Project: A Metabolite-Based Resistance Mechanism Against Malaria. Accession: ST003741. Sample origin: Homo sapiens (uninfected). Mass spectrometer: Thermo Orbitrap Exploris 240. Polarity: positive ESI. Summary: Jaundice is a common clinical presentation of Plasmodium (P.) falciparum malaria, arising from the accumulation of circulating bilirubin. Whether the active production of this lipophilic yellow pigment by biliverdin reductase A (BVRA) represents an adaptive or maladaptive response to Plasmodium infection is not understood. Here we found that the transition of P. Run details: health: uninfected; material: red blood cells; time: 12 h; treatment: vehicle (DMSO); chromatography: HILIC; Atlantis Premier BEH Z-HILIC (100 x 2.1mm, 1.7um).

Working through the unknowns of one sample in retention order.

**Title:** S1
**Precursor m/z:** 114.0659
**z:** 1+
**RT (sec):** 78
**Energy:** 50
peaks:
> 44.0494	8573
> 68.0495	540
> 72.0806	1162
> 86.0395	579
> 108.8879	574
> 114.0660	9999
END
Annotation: C4H8N3O+; most likely C4H7N3O as [M+H]+. No structure assigned. Confidence 0.83.
Annotated peaks: 114.0660 C4H8N3O+ precursor | 44.0494 C2H6N+
Possible structures for C4H7N3O [M+H]+ (probability): Creatinine, CN1CC(=O)NC1=N, p=0.37 | none of these, p=0.63

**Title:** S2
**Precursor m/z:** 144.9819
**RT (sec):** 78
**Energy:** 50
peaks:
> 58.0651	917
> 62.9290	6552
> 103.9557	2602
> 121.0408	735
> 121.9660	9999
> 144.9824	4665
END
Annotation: Likely inorganic or metal-containing ion. Confidence 0.65.

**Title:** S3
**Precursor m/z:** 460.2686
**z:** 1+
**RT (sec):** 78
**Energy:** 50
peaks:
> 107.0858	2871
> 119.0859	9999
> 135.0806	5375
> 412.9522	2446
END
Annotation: Tentative composition C26H38NO6+. Confidence 0.72.
Annotated peaks: 135.0806 C9H11O+ | 119.0859 C9H11+ | 107.0858 C8H11+

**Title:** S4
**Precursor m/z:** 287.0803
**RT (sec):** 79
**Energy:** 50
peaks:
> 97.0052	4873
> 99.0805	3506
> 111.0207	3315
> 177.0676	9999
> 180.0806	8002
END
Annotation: Tentative composition C9H21O6P2+. Confidence 0.70.
Annotated peaks: 177.0676 C7H14O3P+ | 111.0207 C2H8O3P+ | 99.0805 C6H11O+ | 97.0052 CH6O3P+
Possible structures for C9H20O6P2 [M+H]+ (probability): CCC1(COP(C)(=O)OC)COP(C)(=O)OC1, p=0.37 | none of these, p=0.63

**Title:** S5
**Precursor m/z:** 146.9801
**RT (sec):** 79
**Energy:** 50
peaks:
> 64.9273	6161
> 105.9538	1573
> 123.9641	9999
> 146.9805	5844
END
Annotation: Likely inorganic or metal-containing ion. Confidence 0.80.

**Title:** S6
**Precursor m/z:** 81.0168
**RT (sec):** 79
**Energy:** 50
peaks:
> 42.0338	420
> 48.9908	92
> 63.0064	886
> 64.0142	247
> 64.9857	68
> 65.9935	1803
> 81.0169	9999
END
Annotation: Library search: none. No confident formula. Losses from the precursor: H2O to 63.0064. Fragments with one fitting formula: 42.0338 C2H4N+.

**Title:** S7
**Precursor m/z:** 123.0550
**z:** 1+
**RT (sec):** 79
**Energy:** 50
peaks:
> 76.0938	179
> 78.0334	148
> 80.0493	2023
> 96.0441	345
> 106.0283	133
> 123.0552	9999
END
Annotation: [M+H]+ of C6H6N2O; probably Nicotinamide, NC(=O)c1cccnc1 or a near isomer. Likely class: Pyridines and derivatives. Confidence 0.72.
Annotated peaks: 123.0552 C6H7N2O+ precursor | 106.0283 C6H4NO+ | 96.0441 C5H6NO+ | 80.0493 C5H6N+ | 78.0334 C5H4N+
Possible structures for C6H6N2O [M+H]+ (probability): Nicotinamide, NC(=O)c1cccnc1, p=0.44 | none of these, p=0.56

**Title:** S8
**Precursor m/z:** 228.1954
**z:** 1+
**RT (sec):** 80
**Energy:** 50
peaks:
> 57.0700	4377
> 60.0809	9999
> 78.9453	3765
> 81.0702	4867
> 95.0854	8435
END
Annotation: Composition C13H26NO2+; not identified further. Confidence 1.00. The spectrum may be mixed.
Annotated peaks: 95.0854 C7H11+ | 81.0702 C6H9+ | 60.0809 C3H10N+ | 57.0700 C4H9+
Possible structures for C13H22O2 [M+NH4]+ (probability): Neryl propionate, CCC(=O)OCC=C(C)CCC=C(C)C, p=0.30 | none of these, p=0.70

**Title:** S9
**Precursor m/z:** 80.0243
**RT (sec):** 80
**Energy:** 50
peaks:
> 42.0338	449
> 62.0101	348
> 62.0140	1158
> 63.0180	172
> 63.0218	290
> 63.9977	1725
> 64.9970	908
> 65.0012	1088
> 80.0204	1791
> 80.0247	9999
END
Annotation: Composition C2H7OS+; not identified further. The selected precursor is its M+1 isotope peak.

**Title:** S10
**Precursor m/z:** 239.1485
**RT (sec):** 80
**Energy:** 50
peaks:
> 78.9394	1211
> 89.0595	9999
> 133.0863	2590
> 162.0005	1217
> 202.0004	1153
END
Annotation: Tentatively pentaethylene glycol, OCCOCCOCCOCCOCCO (C10H22O6, [M+H]+). Confidence 0.53.
Annotated peaks: 133.0863 C6H13O3+ | 89.0595 C4H9O2+
Possible structures for C10H22O6 [M+H]+ (probability): pentaethylene glycol, OCCOCCOCCOCCOCCO, p=0.53 | none of these, p=0.47

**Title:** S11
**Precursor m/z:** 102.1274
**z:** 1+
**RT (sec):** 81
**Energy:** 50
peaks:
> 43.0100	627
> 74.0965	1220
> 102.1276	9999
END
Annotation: Likely Triethylamine, CCN(CC)CC (C6H15N, [M+H]+). Likely class: Organonitrogen compounds. This scan alone may not settle the call. Confidence 0.72.
Annotated peaks: 102.1276 C6H16N+ precursor | 74.0965 C4H12N+
Possible structures for C6H15N [M+H]+ (probability): Triethylamine, CCN(CC)CC, p=0.72 | none of these, p=0.28

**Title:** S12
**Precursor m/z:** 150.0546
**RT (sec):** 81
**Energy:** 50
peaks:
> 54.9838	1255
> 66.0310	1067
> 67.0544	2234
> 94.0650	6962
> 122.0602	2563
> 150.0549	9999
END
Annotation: C8H8NO2+; most likely C8H7NO2 as [M+H]+. No structure assigned. Confidence 0.86.
Annotated peaks: 150.0549 C8H8NO2+ precursor | 122.0602 C7H8NO+ | 94.0650 C6H8N+ | 67.0544 C5H7+
Possible structures (probability): Pyridoxal, Cc1ncc(CO)c(C=O)c1O as [M+H-H2O]+, p=0.14 | 3-acetyl-6-iminocyclohexa-2,4-dien-1-one, CC(=O)C1=CC(=O)C(=N)C=C1 as [M+H]+, p=0.03 | none of these, p=0.83

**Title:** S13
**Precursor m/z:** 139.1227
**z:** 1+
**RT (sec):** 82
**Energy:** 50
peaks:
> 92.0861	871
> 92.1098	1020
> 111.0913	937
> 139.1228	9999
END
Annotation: Tentative composition C8H15N2+.

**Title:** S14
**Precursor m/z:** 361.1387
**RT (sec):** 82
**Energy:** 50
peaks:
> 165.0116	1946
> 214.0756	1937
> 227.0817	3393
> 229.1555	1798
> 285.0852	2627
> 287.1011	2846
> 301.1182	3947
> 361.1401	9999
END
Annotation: Composition C18H21N2O6+; not identified further. This scan alone may not settle the call.

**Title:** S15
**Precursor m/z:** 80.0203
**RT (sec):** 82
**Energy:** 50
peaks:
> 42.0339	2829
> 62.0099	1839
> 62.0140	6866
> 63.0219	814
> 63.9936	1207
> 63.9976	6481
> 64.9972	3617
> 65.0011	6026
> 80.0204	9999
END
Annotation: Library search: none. No confident formula. The spectrum may be mixed.

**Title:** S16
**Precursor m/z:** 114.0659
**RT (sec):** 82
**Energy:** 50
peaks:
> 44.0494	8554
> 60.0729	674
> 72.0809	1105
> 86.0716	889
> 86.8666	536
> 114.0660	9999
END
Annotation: C4H8N3O+; most likely C4H7N3O as [M+H]+. No structure assigned. Confidence 0.85.
Annotated peaks: 114.0660 C4H8N3O+ precursor | 86.0716 C3H8N3+ | 44.0494 C2H6N+
Possible structures for C4H7N3O [M+H]+ (probability): Creatinine, CN1CC(=O)NC1=N, p=0.33 | none of these, p=0.67

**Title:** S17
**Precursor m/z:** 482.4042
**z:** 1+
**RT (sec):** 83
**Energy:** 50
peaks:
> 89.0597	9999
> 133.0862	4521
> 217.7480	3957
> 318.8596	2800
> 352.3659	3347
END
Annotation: C25H56NO7+; most likely C25H52O7 as [M+NH4]+. No structure assigned. Likely class: Organooxygen compounds. This scan alone may not settle the call. Confidence 0.91.
Possible structures for C25H52O7 [M+NH4]+ (probability): CCCCCCCCCCCCCOCCOCCOCCOCCOCCOCCO, p=0.46 | CC(C)CCCCCCCCCCOCCOCCOCCOCCOCCOCCO, p=0.03 | none of these, p=0.51

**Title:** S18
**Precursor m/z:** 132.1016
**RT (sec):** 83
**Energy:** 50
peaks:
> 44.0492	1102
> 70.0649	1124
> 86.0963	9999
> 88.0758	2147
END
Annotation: C6H14NO2+; most likely C6H13NO2 as [M+H]+. No structure assigned. Likely class: Carboxylic acids and derivatives. Confidence 0.84.
Annotated peaks: 88.0758 C4H10NO+ | 86.0963 C5H12N+ | 70.0649 C4H8N+ | 44.0492 C2H6N+
Possible structures for C6H13NO2 [M+H]+ (probability): Leucine, CC(C)CC(N)C(=O)O, p=0.34 | none of these, p=0.66

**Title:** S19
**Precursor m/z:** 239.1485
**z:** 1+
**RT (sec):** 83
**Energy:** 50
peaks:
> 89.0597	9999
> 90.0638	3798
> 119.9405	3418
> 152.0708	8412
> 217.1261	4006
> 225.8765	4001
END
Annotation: Tentative composition C10H23O6+. Much of the strong signal is not assigned to this ion.

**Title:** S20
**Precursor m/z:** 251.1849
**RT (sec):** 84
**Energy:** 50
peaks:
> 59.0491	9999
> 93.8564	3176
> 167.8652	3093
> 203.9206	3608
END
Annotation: Tentative composition C12H27O5+. Confidence 0.52.
Annotated peaks: 59.0491 C3H7O+
Possible structures for C12H26O5 [M+H]+ (probability): Tetrapropylene glycol, CC(O)COC(C)COC(C)COC(C)CO, p=0.30 | none of these, p=0.70

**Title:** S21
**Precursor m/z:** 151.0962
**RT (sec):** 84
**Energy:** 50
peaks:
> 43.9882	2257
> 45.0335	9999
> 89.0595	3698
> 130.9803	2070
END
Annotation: Tentatively Triethylene glycol, OCCOCCOCCO (C6H14O4, [M+H]+). Likely class: Organooxygen compounds. Confidence 0.51.
Annotated peaks: 89.0595 C4H9O2+ | 45.0335 C2H5O+
Possible structures for C6H14O4 [M+H]+ (probability): Triethylene glycol, OCCOCCOCCO, p=0.51 | none of these, p=0.49

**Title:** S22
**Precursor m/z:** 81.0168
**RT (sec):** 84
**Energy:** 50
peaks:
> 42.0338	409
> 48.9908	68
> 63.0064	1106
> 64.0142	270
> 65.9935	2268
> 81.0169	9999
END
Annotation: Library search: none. No confident formula. Losses from the precursor: H2O to 63.0064. Fragments with one fitting formula: 42.0338 C2H4N+.

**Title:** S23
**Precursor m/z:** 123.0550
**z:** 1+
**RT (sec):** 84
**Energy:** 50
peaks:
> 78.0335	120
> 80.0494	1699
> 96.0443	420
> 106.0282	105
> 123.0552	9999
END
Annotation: [M+H]+ of C6H6N2O; probably Nicotinamide, NC(=O)c1cccnc1 or a near isomer. Likely class: Pyridines and derivatives. Confidence 0.73.
Annotated peaks: 123.0552 C6H7N2O+ precursor | 106.0282 C6H4NO+ | 96.0443 C5H6NO+ | 80.0494 C5H6N+ | 78.0335 C5H4N+
Possible structures for C6H6N2O [M+H]+ (probability): Nicotinamide, NC(=O)c1cccnc1, p=0.45 | none of these, p=0.55

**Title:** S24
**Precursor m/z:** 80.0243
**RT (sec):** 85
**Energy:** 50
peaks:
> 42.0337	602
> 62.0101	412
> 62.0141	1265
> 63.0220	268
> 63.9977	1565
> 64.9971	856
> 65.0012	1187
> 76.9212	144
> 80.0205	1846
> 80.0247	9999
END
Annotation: Composition C2H7OS+; not identified further. The selected precursor is its M+1 isotope peak.

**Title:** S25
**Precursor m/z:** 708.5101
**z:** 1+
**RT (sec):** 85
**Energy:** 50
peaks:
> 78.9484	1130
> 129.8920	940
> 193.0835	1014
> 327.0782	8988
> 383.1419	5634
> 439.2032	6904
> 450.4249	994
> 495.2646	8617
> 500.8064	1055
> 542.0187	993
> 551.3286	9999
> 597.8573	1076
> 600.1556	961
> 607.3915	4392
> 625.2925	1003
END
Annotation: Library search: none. Formula candidates: C44H71NO4P+ (score 0.39, explains 64%).
